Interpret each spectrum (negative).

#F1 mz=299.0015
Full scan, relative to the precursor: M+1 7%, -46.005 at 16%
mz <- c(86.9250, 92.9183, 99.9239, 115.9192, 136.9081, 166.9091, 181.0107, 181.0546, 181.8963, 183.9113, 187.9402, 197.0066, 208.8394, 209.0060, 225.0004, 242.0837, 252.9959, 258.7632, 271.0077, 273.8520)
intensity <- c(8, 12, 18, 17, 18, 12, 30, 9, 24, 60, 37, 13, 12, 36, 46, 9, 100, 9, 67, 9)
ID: Neutral losses: CO to 271.0077, CH2O2 to 252.9959. Formula: undetermined. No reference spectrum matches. Retention time: 36.2 min. CE 30.

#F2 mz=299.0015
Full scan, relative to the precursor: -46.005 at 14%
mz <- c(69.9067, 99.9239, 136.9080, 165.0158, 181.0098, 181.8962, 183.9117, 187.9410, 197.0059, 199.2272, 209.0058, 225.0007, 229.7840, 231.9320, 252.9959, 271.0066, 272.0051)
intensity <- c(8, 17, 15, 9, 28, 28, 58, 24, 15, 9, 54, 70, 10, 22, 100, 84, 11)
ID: Neutral losses: CO to 271.0066, CH2O2 to 252.9959, C2H2O3 to 225.0007. Formula: undetermined. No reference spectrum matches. Retention time: 36.8 min. CE 30.

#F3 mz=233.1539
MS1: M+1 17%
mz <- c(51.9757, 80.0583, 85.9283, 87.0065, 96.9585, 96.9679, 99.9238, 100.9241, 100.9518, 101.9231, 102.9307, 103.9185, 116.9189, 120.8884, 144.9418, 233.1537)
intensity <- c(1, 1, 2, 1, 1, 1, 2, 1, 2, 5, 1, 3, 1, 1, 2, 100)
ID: Likely inorganic or metal-containing ion. Retention time: 37.3 min. CE 30.

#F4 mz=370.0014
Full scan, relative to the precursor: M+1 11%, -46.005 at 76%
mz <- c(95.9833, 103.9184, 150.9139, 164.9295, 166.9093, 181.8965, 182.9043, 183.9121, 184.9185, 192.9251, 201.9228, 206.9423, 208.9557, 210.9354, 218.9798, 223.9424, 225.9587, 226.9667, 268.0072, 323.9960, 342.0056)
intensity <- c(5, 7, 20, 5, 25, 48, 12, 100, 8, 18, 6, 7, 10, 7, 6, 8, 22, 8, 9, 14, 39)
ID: Likely inorganic or metal-containing ion. Retention time: 37.1 min. CE 30.

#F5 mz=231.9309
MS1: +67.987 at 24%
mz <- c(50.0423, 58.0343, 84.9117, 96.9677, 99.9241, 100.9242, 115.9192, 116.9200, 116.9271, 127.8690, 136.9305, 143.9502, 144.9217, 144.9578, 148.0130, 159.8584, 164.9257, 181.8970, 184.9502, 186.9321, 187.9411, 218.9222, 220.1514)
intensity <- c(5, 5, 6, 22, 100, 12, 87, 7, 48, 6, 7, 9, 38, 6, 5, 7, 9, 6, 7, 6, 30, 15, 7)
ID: Likely inorganic or metal-containing ion. Retention time: 36.6 min. CE 30.

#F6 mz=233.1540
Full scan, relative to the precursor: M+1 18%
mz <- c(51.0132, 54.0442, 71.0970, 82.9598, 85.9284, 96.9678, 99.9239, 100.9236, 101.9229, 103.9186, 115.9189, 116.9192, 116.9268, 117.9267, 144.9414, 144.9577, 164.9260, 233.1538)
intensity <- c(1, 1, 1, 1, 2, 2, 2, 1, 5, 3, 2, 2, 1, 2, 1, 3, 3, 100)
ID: Likely inorganic or metal-containing ion. Retention time: 37.1 min. CE 30.

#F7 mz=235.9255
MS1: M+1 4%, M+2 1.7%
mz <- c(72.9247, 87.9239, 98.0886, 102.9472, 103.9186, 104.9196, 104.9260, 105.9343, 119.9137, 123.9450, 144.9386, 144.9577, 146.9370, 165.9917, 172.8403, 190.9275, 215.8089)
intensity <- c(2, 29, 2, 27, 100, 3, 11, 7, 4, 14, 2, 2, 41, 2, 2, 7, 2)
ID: Likely inorganic or metal-containing ion. Retention time: 36.7 min. CE 30.

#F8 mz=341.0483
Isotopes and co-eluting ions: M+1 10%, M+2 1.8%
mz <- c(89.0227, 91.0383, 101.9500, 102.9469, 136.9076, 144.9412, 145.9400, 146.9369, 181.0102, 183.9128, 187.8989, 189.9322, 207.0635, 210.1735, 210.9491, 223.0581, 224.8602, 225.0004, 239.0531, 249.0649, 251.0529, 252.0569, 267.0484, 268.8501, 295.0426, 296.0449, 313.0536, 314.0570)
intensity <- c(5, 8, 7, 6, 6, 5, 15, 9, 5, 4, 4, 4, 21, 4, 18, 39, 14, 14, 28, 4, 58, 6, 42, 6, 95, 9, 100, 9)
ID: Neutral losses: CO to 313.0536, CH2O2 to 295.0426, C2H2O3 to 267.0484. Formula candidates: C9H13N2O12- 0.38. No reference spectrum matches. Retention time: 36.2 min. CE 30.

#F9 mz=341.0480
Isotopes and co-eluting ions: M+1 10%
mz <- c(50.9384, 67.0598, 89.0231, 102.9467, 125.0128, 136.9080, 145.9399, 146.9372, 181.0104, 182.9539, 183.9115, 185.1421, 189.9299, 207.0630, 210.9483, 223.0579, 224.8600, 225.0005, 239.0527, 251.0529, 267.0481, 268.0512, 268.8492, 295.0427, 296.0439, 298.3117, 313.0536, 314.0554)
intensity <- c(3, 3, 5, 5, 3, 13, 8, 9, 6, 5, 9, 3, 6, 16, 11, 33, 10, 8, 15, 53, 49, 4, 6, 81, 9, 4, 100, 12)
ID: Neutral losses: CO to 313.0536, CH2O2 to 295.0427, C2H2O3 to 267.0481. Formula candidates: C9H13N2O12- 0.59. Under C9H13N2O12-: peaks explained: 313.0536 C8H13N2O11-, 295.0427 C8H11N2O10-, 267.0481 C7H11N2O9-, 251.0529 C7H11N2O8-, 239.0527 C6H11N2O8-, 225.0005 C4H5N2O9-, 223.0579 C6H11N2O7-, 207.0630 C6H11N2O6-, 181.0104 C3H5N2O7-. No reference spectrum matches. Retention time: 37.3 min. CE 30.

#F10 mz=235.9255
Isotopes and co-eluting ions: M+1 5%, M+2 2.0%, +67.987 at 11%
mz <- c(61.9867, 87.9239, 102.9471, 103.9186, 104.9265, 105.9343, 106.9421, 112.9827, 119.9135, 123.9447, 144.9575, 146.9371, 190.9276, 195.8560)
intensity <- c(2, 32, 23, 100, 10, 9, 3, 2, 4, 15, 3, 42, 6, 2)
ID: Likely inorganic or metal-containing ion. Retention time: 36.4 min. CE 30.

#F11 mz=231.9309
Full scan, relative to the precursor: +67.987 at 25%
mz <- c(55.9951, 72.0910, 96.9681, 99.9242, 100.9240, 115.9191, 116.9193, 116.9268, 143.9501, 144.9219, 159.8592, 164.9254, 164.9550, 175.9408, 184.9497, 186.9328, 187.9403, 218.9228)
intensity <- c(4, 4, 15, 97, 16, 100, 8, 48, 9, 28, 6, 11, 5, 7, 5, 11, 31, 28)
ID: Likely inorganic or metal-containing ion. Retention time: 36.9 min. CE 30.

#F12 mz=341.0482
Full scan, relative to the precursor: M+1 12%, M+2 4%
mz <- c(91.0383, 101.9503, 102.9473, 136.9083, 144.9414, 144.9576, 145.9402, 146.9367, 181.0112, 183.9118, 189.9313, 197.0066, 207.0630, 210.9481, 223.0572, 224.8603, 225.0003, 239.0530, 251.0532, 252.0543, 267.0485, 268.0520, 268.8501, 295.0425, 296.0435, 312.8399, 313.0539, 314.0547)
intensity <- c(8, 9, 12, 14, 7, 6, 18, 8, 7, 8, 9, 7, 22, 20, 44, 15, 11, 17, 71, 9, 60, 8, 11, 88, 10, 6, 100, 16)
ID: Neutral losses: CO to 313.0539, CH2O2 to 295.0425, C2H2O3 to 267.0485. Formula candidates: C9H13N2O12- 0.30. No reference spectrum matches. Retention time: 37.1 min. CE 30.

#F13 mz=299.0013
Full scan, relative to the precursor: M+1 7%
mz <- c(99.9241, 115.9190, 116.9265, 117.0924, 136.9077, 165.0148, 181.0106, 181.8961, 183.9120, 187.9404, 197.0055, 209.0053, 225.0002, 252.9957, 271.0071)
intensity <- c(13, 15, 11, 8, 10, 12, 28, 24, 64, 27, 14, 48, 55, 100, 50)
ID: Neutral losses: CO to 271.0071, CH2O2 to 252.9957. Formula: undetermined. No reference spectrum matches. Retention time: 37.4 min. CE 30.

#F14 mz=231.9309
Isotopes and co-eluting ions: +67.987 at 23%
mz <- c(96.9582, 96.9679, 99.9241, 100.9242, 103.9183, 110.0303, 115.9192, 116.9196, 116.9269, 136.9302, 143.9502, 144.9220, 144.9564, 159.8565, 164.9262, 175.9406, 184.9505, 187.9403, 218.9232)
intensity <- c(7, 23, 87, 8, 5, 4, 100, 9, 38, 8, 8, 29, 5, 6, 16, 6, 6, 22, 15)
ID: Likely inorganic or metal-containing ion. Retention time: 36.3 min. CE 30.

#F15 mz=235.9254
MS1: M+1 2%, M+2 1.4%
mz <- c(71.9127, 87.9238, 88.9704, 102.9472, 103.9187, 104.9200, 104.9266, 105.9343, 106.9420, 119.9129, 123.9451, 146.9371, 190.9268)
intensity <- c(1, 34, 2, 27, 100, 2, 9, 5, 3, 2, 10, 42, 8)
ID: Likely inorganic or metal-containing ion. Retention time: 37.0 min. CE 30.

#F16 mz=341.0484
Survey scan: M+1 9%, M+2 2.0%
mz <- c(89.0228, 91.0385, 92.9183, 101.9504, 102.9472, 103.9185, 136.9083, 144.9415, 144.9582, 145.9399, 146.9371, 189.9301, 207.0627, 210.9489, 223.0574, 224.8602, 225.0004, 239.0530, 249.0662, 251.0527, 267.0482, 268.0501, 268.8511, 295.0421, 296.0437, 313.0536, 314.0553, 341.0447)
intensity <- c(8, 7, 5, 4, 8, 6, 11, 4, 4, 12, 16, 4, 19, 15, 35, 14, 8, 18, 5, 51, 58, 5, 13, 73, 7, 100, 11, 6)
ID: Neutral losses: CO to 313.0536, C2H2O3 to 267.0482. Formula candidates: C9H13N2O12- 0.36. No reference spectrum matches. Retention time: 36.5 min. CE 30.

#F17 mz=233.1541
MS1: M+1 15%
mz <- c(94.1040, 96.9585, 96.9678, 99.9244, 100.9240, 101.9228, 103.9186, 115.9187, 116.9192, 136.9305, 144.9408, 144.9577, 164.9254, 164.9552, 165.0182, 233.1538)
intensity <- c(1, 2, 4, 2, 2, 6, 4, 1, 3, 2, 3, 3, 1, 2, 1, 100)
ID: Likely inorganic or metal-containing ion. Retention time: 36.5 min. CE 30.

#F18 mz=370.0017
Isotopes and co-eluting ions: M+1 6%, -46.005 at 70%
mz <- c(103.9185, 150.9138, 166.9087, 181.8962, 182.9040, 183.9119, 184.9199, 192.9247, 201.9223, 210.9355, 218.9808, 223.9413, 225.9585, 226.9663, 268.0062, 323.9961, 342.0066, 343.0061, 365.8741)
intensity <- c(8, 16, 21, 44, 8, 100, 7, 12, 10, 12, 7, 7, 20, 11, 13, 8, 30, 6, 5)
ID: Likely inorganic or metal-containing ion. Retention time: 36.4 min. CE 30.

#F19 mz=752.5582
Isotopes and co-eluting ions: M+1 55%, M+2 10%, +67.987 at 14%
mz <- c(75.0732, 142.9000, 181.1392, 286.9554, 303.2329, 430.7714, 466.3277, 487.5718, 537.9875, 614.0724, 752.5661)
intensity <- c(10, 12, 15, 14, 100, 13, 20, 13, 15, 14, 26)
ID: Best ion formula, uncertain: C43H79NO7P-. A better scan would help confirm this. Retention time: 37.2 min. CE 30.

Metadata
Organism listed for the study: Reticulitermes speratus
Mass spectrometer: Q Exactive
Sample metadata: organism: Reticulitermes speratus; isolate: SMC_MT548; tissue: Soldier midgut content
